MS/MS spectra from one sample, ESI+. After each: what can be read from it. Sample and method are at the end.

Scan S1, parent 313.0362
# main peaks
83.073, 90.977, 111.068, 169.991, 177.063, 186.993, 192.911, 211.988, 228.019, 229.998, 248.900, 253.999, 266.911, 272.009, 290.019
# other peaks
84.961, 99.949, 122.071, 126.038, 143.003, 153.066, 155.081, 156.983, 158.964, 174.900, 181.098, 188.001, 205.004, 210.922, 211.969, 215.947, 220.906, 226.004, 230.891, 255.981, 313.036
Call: Likely iron adduct ion: FeC7H18N4O4Cl+. Retention 1.1 min.

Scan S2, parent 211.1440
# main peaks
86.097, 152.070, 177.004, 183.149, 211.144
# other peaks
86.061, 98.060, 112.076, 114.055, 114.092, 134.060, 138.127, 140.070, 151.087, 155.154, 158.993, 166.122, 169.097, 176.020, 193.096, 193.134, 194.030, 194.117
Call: [M+H]+ of C11H18N2O2; a weak lead is Cyclo(proline-leucine), CC(C)CC1NC(=O)C2CCCN2C1=O or something close to it. Likely class: Carboxylic acids and derivatives. Retention 1.2 min.
Candidates for C11H18N2O2 [M+H]+, with the chance of each: Cyclo(proline-leucine), CC(C)CC1NC(=O)C2CCCN2C1=O: 0.34 | other: 0.66
Annotated peaks: m/z 211.144 precursor | m/z 194.117 C11H16NO2+ (NH3 lost) | m/z 183.149 C10H19N2O+ (CO lost) | m/z 169.097 C8H13N2O2+ (C3H6 lost) | m/z 166.122 C10H16NO+ (CH3NO lost) | m/z 155.154 C9H19N2+ (C2O2 lost) | m/z 152.070 C8H10NO2+ (C3H9N lost) | m/z 151.087 C8H11N2O+ (C3H8O lost) | m/z 140.070 C7H10NO2+ (C4H9N lost) | m/z 138.127 C9H16N+ (C2H3NO2 lost) | m/z 134.060 C8H8NO+ (C3H11NO lost) | m/z 114.092 C6H12NO+ (C5H7NO lost) | m/z 114.055 C5H8NO2+ (C6H11N lost) | m/z 112.076 C6H10NO+ (C5H9NO lost) | m/z 98.060 C5H8NO+ | m/z 86.097 C5H12N+ | m/z 86.061 C4H8NO+

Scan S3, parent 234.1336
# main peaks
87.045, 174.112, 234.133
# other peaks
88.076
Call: [M+H]+ of C10H19NO5; best candidate, uncertain: 2-[2-acetyloxyethyl(2-hydroxyethyl)amino]ethyl acetate, CC(=O)OCCN(CCO)CCOC(C)=O. Likely class: Carboxylic acids and derivatives. Retention 1.2 min.
Candidates for C10H19NO5 [M+H]+, with the chance of each: 2-[2-acetyloxyethyl(2-hydroxyethyl)amino]ethyl acetate, CC(=O)OCCN(CCO)CCOC(C)=O: 0.64 | other: 0.36
Annotated peaks: m/z 234.133 precursor | m/z 174.112 C8H16NO3+ (C2H4O2 lost) | m/z 87.045 C4H7O2+

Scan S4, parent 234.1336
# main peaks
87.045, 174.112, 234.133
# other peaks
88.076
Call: [M+H]+ of C10H19NO5; best candidate, uncertain: 2-[2-acetyloxyethyl(2-hydroxyethyl)amino]ethyl acetate, CC(=O)OCCN(CCO)CCOC(C)=O. Retention 1.1 min.
Candidates for C10H19NO5 [M+H]+, with the chance of each: 2-[2-acetyloxyethyl(2-hydroxyethyl)amino]ethyl acetate, CC(=O)OCCN(CCO)CCOC(C)=O: 0.64 | other: 0.36
Annotated peaks: m/z 234.133 precursor | m/z 174.112 C8H16NO3+ (C2H4O2 lost) | m/z 87.045 C4H7O2+

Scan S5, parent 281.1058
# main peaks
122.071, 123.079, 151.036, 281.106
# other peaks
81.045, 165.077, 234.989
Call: [M+H]+ of C12H16N4O2S; best candidate, uncertain: Cc1ncc(Cn2c(C)c(CCO)sc2=O)c(N)n1. Retention 1.2 min.
Candidates for C12H16N4O2S [M+H]+, with the chance of each: Cc1ncc(Cn2c(C)c(CCO)sc2=O)c(N)n1: 0.64 | other: 0.36
Annotated peaks: m/z 281.106 precursor | m/z 165.077 C7H9N4O+ | m/z 123.079 C6H9N3+• | m/z 122.071 C6H8N3+ | m/z 81.045 C4H5N2+

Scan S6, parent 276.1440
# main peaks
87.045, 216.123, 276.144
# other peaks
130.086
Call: [M+H]+ of C12H21NO6, probably 2-[bis(2-acetyloxyethyl)amino]ethyl acetate, CC(=O)OCCN(CCOC(C)=O)CCOC(C)=O. Likely class: Carboxylic acids and derivatives. Retention 1.2 min.
Candidates for C12H21NO6 [M+H]+, with the chance of each: 2-[bis(2-acetyloxyethyl)amino]ethyl acetate, CC(=O)OCCN(CCOC(C)=O)CCOC(C)=O: 0.76 | other: 0.24
Annotated peaks: m/z 276.144 precursor | m/z 216.123 C10H18NO4+ (*CCN(CCOC(C)=O)CCOC(C)=O) | m/z 87.045 C4H7O2+ (*CCOC(C)=O)

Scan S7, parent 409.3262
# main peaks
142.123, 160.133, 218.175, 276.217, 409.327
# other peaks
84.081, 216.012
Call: C20H45N2O6+; most likely C20H44N2O6 as [M+H]+. No structure assigned. Retention 1.2 min.
Candidates for C20H44N2O6 [M+H]+, with the chance of each: CC(O)COC(C)CN(CCN(CC(C)O)CC(C)OCC(C)O)CC(C)O (in silico): 0.10 | other: 0.90
Annotated peaks: m/z 409.327 precursor | m/z 276.217 C14H30NO4+ | m/z 218.175 C11H24NO3+ | m/z 160.133 C8H18NO2+ | m/z 142.123 C8H16NO+

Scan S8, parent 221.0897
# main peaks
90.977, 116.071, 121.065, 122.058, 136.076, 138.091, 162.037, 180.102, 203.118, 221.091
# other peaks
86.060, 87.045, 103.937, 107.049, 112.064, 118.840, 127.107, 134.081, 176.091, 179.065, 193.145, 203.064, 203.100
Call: Fragments with one fitting formula: 116.071 C5H10NO2+, 87.045 C4H7O2+, 86.060 C4H8NO+. No formula scored well. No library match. Retention 1.2 min.

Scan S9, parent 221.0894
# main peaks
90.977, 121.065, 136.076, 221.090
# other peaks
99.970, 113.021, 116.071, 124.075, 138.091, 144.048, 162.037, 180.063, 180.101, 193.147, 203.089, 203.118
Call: Fragments with one fitting formula: 136.076 C8H10NO+, 116.071 C5H10NO2+. Often a marker: 136.076 (tyrosine immonium); isomers are possible. No formula scored well. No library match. Retention 1.1 min.

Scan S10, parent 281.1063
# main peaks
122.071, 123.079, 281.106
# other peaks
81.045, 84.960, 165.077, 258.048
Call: [M+H]+ of C12H16N4O2S; best candidate, uncertain: Cc1ncc(Cn2c(C)c(CCO)sc2=O)c(N)n1. Retention 1.2 min.
Candidates for C12H16N4O2S [M+H]+, with the chance of each: Cc1ncc(Cn2c(C)c(CCO)sc2=O)c(N)n1: 0.66 | other: 0.34
Annotated peaks: m/z 281.106 precursor | m/z 165.077 C7H9N4O+ | m/z 123.079 C6H9N3+• | m/z 122.071 C6H8N3+ | m/z 81.045 C4H5N2+

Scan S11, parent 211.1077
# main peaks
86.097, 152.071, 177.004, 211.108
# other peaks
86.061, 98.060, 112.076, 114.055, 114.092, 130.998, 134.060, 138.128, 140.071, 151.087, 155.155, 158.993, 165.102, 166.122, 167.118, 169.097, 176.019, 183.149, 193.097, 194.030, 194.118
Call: C10H15N2O3+; most likely C10H14N2O3 as [M+H]+. No structure assigned. Retention 1.2 min.
Candidates for C10H14N2O3 [M+H]+, with the chance of each: Cyclic-Pro-hyp, O=C1C2CC(O)CN2C(=O)C2CCCN12: 0.12 | other: 0.88
Annotated peaks: m/z 211.108 precursor | m/z 193.097 C10H13N2O2+ (H2O lost) | m/z 165.102 C9H13N2O+ (CH2O2 lost) | m/z 152.071 C8H10NO2+ (C2H5NO lost) | m/z 151.087 C8H11N2O+ (C2H4O2 lost) | m/z 140.071 C7H10NO2+ (C3H5NO lost) | m/z 134.060 C8H8NO+ (C2H7NO2 lost) | m/z 114.092 C6H12NO+ (C4H3NO2 lost) | m/z 114.055 C5H8NO2+ (C5H7NO lost) | m/z 112.076 C6H10NO+ (C4H5NO2 lost) | m/z 98.060 C5H8NO+ | m/z 86.097 C5H12N+ | m/z 86.061 C4H8NO+

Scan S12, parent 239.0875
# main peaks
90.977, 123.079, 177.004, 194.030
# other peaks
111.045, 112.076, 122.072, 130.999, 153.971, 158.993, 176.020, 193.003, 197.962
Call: Best ion formula, uncertain: C10H16NaO5+. This ion alone may not settle the call. Some main peaks are unassigned, so the spectrum may be mixed. Retention 1.3 min.

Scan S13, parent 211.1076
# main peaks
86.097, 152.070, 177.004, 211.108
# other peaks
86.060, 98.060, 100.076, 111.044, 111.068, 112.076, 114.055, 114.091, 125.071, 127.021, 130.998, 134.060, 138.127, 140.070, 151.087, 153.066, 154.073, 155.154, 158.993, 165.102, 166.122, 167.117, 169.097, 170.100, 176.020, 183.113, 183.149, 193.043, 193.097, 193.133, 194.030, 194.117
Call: C10H15N2O3+; most likely C10H14N2O3 as [M+H]+. No structure assigned. Retention 1.3 min.
Candidates for C10H14N2O3 [M+H]+, with the chance of each: Cyclic-Pro-hyp, O=C1C2CC(O)CN2C(=O)C2CCCN12: 0.12 | other: 0.88
Annotated peaks: m/z 211.108 precursor | m/z 193.097 C10H13N2O2+ (H2O lost) | m/z 183.113 C9H15N2O2+ (CO lost) | m/z 169.097 C8H13N2O2+ (C2H2O lost) | m/z 167.117 C9H15N2O+ (CO2 lost) | m/z 165.102 C9H13N2O+ (CH2O2 lost) | m/z 153.066 C7H9N2O2+ (C3H6O lost) | m/z 152.070 C8H10NO2+ (C2H5NO lost) | m/z 151.087 C8H11N2O+ (C2H4O2 lost) | m/z 140.070 C7H10NO2+ (C3H5NO lost) | m/z 134.060 C8H8NO+ (C2H7NO2 lost) | m/z 125.071 C6H9N2O+ (C4H6O2 lost) | m/z 114.091 C6H12NO+ (C4H3NO2 lost) | m/z 114.055 C5H8NO2+ (C5H7NO lost) | m/z 112.076 C6H10NO+ (C4H5NO2 lost) | m/z 111.044 C6H7O2+ | m/z 100.076 C5H10NO+ | m/z 98.060 C5H8NO+ | m/z 86.097 C5H12N+ | m/z 86.060 C4H8NO+

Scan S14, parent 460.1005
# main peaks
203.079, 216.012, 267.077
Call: Formula candidates: C15H23N3NaO10S+, score 0.17. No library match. Retention 1.2 min.

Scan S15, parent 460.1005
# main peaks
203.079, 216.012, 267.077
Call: Formula candidates: C23H19NNaO8+, score 0.45; C15H23N3NaO10S+, score 0.11. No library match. Retention 1.2 min.

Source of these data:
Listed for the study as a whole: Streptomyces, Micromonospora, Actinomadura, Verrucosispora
Acquired on: Q Exactive
This injection: method: Q Exactive, C18, positive mode; medium: medium A1; material: bacterial culture crude extract; time: 7 days; strain: PTE-023; extract: ethyl acetate
Data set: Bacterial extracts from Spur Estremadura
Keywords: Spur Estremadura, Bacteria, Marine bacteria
